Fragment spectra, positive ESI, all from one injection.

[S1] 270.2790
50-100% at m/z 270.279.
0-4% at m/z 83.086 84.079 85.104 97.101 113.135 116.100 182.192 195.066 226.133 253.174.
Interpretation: The ion is C17H36NO+. A better scan would help confirm this. Elutes at 8.1 min.

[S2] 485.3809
50-100% at m/z 485.382 [C28H53O6+ precursor].
15-50% at m/z 311.294 [C20H39O2+].
4-15% at m/z 117.093 166.089 312.301.
0-4% at m/z 115.114 123.115 127.147 [C9H19+] 133.084 144.077 167.108 175.139 214.141 313.300 333.179 366.254 481.257 483.331.
Interpretation: Best ion formula, uncertain: C28H53O6+. A better scan would help confirm this. Confidence 0.78. Elutes at 7.9 min.
Chance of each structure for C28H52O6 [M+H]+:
C=C(C)C(=O)OCCOCCOCCOC(=O)CCCCCCCCCCCCCCCCC (20%)
something else (80%)

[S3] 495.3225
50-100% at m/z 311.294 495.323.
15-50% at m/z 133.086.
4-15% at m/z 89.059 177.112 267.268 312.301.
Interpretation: By mass alone: 89.059 C4H9O2+. No formula scored well. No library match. Elutes at 7.9 min.

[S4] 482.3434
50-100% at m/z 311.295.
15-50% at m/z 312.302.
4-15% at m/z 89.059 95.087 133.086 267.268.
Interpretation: By mass alone: 89.059 C4H9O2+. No formula scored well. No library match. Elutes at 7.9 min.

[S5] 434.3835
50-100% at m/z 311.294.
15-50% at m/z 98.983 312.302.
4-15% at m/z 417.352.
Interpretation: The ion is C24H52NO5+. Much of the strong signal is not assigned to this ion. Elutes at 8.2 min.

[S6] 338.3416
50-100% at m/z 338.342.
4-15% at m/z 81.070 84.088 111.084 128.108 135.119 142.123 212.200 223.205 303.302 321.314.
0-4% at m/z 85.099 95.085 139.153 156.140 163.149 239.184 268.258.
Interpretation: Likely the lipid FA 22:1 amide (C22H43NO, [M+H]+). Elutes at 8.4 min.

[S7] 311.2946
50-100% at m/z 311.294 [C20H39O2+ precursor].
0-4% at m/z 81.070 [C6H9+] 83.085 [C6H11+] 85.101 [C6H13+] 95.086 [C7H11+] 302.962.
Interpretation: Likely formula C20H38O2 ([M+H]+, ion C20H39O2+). Confidence 0.90. Elutes at 8.0 min.
Chance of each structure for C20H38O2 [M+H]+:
oleyl acetate, CCCCCCCCC=CCCCCCCCCOC(C)=O (38%)
13E-Octadecenyl acetate, CCCCC=CCCCCCCCCCCCCOC(C)=O (8%)
Vaccenyl acetate, CCCCCCC=CCCCCCCCCCCOC(C)=O (7%)
[(Z)-octadec-8-enyl] acetate, CCCCCCCCCC=CCCCCCCCOC(C)=O (4%)
something else (43%)

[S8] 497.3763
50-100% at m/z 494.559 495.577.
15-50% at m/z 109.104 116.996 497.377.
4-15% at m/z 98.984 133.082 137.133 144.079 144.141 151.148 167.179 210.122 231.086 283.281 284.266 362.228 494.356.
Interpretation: By mass alone: 167.179 C12H23+, 151.148 C11H19+, 137.133 C10H17+. No formula scored well. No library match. Elutes at 8.2 min.

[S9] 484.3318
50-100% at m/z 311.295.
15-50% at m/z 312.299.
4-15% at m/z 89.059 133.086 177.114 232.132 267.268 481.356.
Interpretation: By mass alone: 89.059 C4H9O2+. No formula scored well. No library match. Elutes at 7.9 min.

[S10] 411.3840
50-100% at m/z 109.100 [C8H13+].
15-50% at m/z 110.107 127.111 [C8H15O+].
4-15% at m/z 79.054 [C6H7+] 87.043 [C4H7O2+] 95.090 107.053 116.078 123.119 125.133 [C9H17+] 126.135 130.094 177.113 195.175 [C13H23O+] 255.239 267.272 368.360 393.374 [C26H49O2+].
Interpretation: The ion is C26H51O3+. A better scan would help confirm this. Confidence 0.96. Elutes at 8.3 min.

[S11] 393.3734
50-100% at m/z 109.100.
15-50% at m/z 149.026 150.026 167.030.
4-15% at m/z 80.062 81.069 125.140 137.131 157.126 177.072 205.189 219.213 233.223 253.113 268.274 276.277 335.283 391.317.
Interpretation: Best ion formula, uncertain: C26H49O2+. A better scan would help confirm this. Elutes at 8.4 min.

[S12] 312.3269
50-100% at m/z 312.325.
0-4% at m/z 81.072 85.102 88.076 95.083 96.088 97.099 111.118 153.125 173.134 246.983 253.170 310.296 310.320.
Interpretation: Best ion formula, uncertain: C20H42NO+. A better scan would help confirm this. Elutes at 8.1 min.

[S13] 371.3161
50-100% at m/z 129.054 [C6H9O3+] 147.065 [C6H11O4+].
4-15% at m/z 101.060 [C5H9O2+] 111.044 [C6H7O2+] 241.177 259.195 355.074 371.315 [C22H43O4+ precursor].
Interpretation: Likely Di(2-ethylhexyl) adipate, CCCCC(CC)COC(=O)CCCCC(=O)OCC(CC)CCCC (C22H42O4, [M+H]+). Confidence 0.71. Elutes at 8.3 min.
Chance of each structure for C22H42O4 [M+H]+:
Di(2-ethylhexyl) adipate, CCCCC(CC)COC(=O)CCCCC(=O)OCC(CC)CCCC (71%)
bis(2,2,4-trimethylpentyl) hexanedioate, CC(C)CC(C)(C)COC(=O)CCCCC(=O)OCC(C)(C)CC(C)C (5%)
Dioctyl adipate, CCCCCCCCOC(=O)CCCCC(=O)OCCCCCCCC (4%)
something else (20%)

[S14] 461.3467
50-100% at m/z 283.264 [C18H35O2+].
15-50% at m/z 284.268 311.296 [C20H39O2+].
4-15% at m/z 285.269 312.304.
Interpretation: Best ion formula, uncertain: C25H49O7+. A better scan would help confirm this. Confidence 0.71. Elutes at 8.0 min.

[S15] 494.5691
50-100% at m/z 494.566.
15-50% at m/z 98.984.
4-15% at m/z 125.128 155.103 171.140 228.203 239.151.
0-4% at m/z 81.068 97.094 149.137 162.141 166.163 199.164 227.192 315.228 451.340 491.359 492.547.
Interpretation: Best ion formula, uncertain: C34H72N+. A better scan would help confirm this. Elutes at 8.3 min.

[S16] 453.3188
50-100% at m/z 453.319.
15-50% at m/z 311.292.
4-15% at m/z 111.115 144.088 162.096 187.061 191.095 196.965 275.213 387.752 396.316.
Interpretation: Best ion formula, uncertain: C24H46NaO6+. A better scan would help confirm this. Elutes at 8.0 min.

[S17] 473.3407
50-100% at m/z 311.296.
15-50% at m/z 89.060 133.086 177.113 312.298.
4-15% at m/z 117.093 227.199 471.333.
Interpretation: By mass alone: 89.060 C4H9O2+. Commonly read as 89.060 (polyethylene glycol unit), though other structures fit. No formula scored well. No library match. Elutes at 7.9 min.

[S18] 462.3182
50-100% at m/z 311.295 [C20H39O2+].
15-50% at m/z 133.086 312.306.
4-15% at m/z 81.068 85.100 89.059 95.084 98.106 117.087 155.179 [C11H23+] 166.088 177.115 179.141 188.103 239.146 249.257 [C18H33+] 267.268 [C18H35O+] 311.244.
Interpretation: Best ion formula, uncertain: C27H44NO5+. A better scan would help confirm this. Confidence 0.81. Elutes at 7.9 min.
Chance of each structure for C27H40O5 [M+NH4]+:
CC1CCC2(OC1)OC1CC3C4CCC5CC(O)CCC5(C)C4C(=O)C(=O)C3(C)C1C2C (10%)
CC1COC2(OC3CC4C5CCC6CC(O)CCC6(C)C5CC(=O)C4(C)C3C2C)C(=O)C1 (7%)
Nummularogenin, CC1CCC2(OC1)OC1CC3C4CCC5CC(O)C(=O)CC5(C)C4CC(=O)C3(C)C1C2C (3%)
something else (80%)

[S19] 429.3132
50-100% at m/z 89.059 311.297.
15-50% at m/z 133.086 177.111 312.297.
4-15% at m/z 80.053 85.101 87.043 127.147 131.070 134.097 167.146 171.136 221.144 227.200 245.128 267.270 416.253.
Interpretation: By mass alone: 89.059 C4H9O2+, 87.043 C4H7O2+, 85.101 C6H13+. Commonly read as 89.059 (polyethylene glycol unit), though other structures fit. No formula scored well. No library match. Elutes at 8.0 min.

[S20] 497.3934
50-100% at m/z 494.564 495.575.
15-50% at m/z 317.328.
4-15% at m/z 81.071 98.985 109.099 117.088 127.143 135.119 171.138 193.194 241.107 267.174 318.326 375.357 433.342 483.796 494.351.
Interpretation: Precursor loses C6H12O6 to 317.328. By mass alone: 171.138 C10H19O2+. No formula scored well. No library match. Elutes at 8.1 min.

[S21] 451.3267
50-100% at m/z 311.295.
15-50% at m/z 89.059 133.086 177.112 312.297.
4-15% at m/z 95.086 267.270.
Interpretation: By mass alone: 95.086 C7H11+, 89.059 C4H9O2+. Commonly read as 89.059 (polyethylene glycol unit), though other structures fit. Candidate ion formulas, none certain: C23H47O8+ 0.50. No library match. Elutes at 7.9 min.

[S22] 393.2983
50-100% at m/z 109.100 149.023 [C8H5O3+] 393.296.
15-50% at m/z 150.026.
4-15% at m/z 111.113 167.034 [C8H7O4+] 168.036 225.160 279.164 391.190 391.295.
Interpretation: Best ion formula, uncertain: C24H41O4+. A better scan would help confirm this. Confidence 0.79. Elutes at 8.4 min.

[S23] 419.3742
50-100% at m/z 89.060 195.123 [C8H19O5+] 419.371 [C24H51O5+ precursor].
15-50% at m/z 85.101 [C6H13+] 133.084 141.164 [C10H21+] 177.111.
4-15% at m/z 83.086 [C6H11+] 91.070 99.119 107.069 [C4H11O3+] 137.093 153.087 153.170 196.132 227.209 313.270 386.759.
Interpretation: Tentatively 2-[2-[2-(2-hexadecoxyethoxy)ethoxy]ethoxy]ethanol, CCCCCCCCCCCCCCCCOCCOCCOCCOCCO or a related isomer (C24H50O5, [M+H]+). A better scan would help confirm this. Confidence 0.62. Elutes at 7.9 min.
Chance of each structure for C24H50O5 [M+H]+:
2-[2-[2-(2-hexadecoxyethoxy)ethoxy]ethoxy]ethanol, CCCCCCCCCCCCCCCCOCCOCCOCCOCCO (62%)
something else (38%)

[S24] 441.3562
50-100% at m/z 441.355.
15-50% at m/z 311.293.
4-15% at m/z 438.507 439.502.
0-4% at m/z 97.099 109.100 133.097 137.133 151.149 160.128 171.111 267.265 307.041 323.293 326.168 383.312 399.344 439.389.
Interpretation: Best ion formula, uncertain: C26H49O5+. A better scan would help confirm this. Elutes at 8.0 min.

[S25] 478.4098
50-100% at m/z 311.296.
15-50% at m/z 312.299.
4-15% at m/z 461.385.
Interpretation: The ion is C26H56NO6+. Much of the strong signal is not assigned to this ion. Elutes at 8.2 min.

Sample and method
Organism or sample type: Homo sapiens
Mass spectrometer: maXis
Study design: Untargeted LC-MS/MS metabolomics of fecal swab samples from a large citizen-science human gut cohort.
Material: feces
Extract: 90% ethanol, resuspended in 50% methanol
Clinical group: healthy
Project: AmericanGut3K dataset
Keywords: Fecal
